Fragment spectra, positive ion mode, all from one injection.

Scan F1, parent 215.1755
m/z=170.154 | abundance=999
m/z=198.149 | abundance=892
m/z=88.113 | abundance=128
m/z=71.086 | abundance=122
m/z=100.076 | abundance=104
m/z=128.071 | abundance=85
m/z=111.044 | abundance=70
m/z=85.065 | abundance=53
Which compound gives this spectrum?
Tentatively N'-pentylhexanediamide, CCCCCNC(=O)CCCCC(N)=O (C11H22N2O2, [M+H]+). Class: Fatty Acyls. Observed at 4.0 min.
Peaks:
  71.086: C5H11+
  85.065: C5H9O+
  88.113: C5H14N+
  100.076: C5H10NO+
  111.044: C6H7O2+
  128.071: C6H10NO2+
  170.154: C10H20NO+
  198.149: C11H20NO2+
Ranked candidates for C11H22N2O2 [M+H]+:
  N'-pentylhexanediamide, CCCCCNC(=O)CCCCC(N)=O, p=0.51
  N'-(3-methylbutyl)hexanediamide, CC(C)CCNC(=O)CCCCC(N)=O, p=0.09
  something else, p=0.40

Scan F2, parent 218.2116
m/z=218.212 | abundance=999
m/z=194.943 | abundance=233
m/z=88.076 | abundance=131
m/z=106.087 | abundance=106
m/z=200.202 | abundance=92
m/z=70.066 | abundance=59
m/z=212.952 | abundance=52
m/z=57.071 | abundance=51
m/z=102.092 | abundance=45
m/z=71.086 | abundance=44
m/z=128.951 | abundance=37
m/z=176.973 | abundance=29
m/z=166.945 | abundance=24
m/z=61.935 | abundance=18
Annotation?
Ion formula C12H28NO2+; adduct and structure open. Class: Organonitrogen compounds. Observed at 4.1 min.
Peaks:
  57.071: C4H9+
  70.066: C4H8N+
  71.086: C5H11+
  88.076: C4H10NO+
  102.092: C5H12NO+
  106.087: C4H12NO2+
  200.202: C12H26NO+
  218.212: precursor

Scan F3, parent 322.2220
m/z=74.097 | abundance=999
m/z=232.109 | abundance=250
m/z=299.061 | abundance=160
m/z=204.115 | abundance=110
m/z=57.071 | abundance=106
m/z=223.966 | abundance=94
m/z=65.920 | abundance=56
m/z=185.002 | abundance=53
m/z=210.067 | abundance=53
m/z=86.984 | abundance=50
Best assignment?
Small ions: 74.097 C4H12N+, 57.071 C4H9+. Candidate ion formulas, none certain: C15H32NO6+ 0.34. Observed at 4.0 min.

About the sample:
MS platform: Q Exactive
Sample metadata: run type: blank; method: LC-MS/MS positive mode, Q Exactive
Project: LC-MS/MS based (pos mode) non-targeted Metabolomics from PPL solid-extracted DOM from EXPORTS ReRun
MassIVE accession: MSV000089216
